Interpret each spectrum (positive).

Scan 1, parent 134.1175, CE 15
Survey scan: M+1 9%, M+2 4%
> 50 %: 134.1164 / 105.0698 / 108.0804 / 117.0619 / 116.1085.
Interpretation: Tentative composition C6H16NO2+. Elutes at 23.0 min.

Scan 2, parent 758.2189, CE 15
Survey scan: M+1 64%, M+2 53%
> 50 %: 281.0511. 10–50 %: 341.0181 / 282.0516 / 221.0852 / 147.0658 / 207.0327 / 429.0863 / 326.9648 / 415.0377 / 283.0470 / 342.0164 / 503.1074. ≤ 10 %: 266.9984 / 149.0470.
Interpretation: Reads as siloxane background ion. Confidence 0.95. Elutes at 22.9 min.

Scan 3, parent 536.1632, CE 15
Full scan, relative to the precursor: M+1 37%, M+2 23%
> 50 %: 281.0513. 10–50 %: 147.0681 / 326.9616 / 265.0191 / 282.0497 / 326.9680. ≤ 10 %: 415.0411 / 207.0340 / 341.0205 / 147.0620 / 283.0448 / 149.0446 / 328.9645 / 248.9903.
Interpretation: Reads as siloxane background ion. Confidence 0.95. Elutes at 21.9 min.

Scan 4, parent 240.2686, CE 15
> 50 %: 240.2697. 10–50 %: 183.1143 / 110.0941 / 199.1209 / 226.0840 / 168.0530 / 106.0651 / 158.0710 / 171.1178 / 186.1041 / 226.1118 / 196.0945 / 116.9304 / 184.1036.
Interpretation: Tentative composition C16H34N+. A better scan would help confirm this. Some main peaks are unassigned, so the spectrum may be mixed. The spectrum may be mixed. Elutes at 21.9 min.

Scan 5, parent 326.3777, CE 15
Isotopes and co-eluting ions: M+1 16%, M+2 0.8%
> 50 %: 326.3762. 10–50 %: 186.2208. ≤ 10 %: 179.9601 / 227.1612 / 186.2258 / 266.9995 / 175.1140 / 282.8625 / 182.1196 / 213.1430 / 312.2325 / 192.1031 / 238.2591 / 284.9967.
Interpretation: Tentative composition C22H48N+. Elutes at 23.2 min.

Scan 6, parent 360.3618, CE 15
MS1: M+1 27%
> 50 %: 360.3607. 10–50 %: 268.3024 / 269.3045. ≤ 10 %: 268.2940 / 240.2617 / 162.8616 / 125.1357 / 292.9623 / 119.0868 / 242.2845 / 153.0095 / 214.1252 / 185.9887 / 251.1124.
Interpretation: Tentative composition C25H46N+. Elutes at 23.3 min.

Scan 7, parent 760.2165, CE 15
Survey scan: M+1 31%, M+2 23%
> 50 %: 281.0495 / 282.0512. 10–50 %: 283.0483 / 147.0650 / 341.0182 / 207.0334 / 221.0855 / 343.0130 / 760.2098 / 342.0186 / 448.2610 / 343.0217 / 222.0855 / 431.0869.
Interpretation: Reads as siloxane background ion. Confidence 0.95. Elutes at 24.0 min.

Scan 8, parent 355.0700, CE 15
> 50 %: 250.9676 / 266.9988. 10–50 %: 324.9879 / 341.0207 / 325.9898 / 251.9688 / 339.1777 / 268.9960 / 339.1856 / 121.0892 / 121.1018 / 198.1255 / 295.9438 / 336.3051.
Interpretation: Fragments with one fitting formula: 121.1018 C9H13+. Elutes at 23.4 min.

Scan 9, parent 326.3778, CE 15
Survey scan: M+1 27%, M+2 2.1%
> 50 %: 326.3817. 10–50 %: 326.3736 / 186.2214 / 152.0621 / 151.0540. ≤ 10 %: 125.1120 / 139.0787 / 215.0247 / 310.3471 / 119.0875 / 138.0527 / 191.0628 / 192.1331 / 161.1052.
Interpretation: Tentative composition C22H48N+. Elutes at 22.2 min.

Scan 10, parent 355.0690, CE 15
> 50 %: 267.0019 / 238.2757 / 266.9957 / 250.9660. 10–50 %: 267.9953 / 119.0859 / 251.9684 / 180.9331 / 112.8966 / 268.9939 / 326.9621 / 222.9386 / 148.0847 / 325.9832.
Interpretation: Fragments with one fitting formula: 119.0859 C9H11+. Elutes at 24.0 min.

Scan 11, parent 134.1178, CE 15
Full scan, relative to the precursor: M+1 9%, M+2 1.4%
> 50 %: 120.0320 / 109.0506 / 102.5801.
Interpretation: Tentative composition C6H16NO2+. A better scan would help confirm this. Some main peaks are unassigned, so the spectrum may be mixed. Elutes at 22.5 min.

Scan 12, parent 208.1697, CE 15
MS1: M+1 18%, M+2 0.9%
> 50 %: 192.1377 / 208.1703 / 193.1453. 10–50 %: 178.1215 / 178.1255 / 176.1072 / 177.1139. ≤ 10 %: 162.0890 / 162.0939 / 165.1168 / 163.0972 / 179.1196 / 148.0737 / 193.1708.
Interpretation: Formula candidates: C13H22NO+ (39% of fragment height). Elutes at 23.1 min.

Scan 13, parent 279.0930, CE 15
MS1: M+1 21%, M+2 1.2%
> 50 %: 201.0464 [C12H10OP+]. 10–50 %: 279.0935 [C18H16OP+ (precursor)] / 171.0358. ≤ 10 %: 173.0523 / 202.0498 / 183.0362 / 153.0713 / 128.0601 / 248.9848 / 172.0403 / 248.9939 / 129.0698.
Interpretation: Tentatively Triphenylphosphine oxide, O=P(c1ccccc1)(c1ccccc1)c1ccccc1 (C18H15OP, [M+H]+). Likely class: Benzene and substituted derivatives. A better scan would help confirm this. Confidence 0.58. Elutes at 22.6 min.
Candidates for C18H15OP [M+H]+, with the chance of each: Triphenylphosphine oxide, O=P(c1ccccc1)(c1ccccc1)c1ccccc1, p=0.58 | something else, p=0.42

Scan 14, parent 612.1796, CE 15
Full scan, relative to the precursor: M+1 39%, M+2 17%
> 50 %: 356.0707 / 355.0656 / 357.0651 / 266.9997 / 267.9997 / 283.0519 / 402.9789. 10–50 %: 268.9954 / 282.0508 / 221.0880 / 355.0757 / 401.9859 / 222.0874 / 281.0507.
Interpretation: Reads as siloxane background ion. A better scan would help confirm this. Confidence 0.93. Elutes at 21.7 min.

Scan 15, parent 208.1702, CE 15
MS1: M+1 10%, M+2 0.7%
> 50 %: 192.1385 [C12H18NO+] / 208.1685 [C13H22NO+ (precursor)] / 193.1451 [C12H19NO+•]. 10–50 %: 178.1240 / 177.1143 / 162.0916 / 178.1181 / 176.1102 / 176.1055. ≤ 10 %: 165.1156 / 194.1490 / 151.0983 / 163.0982 / 179.1234.
Interpretation: Tentative composition C13H22NO+. Confidence 0.57. Elutes at 23.9 min.
Candidates for C13H21NO [M+H]+, with the chance of each: CC(C)(C)c1ccc(O)c(C(C)(C)C)n1 (in silico), p=0.13 | something else, p=0.87

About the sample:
Instrument: Waters SYNAPT G2-S
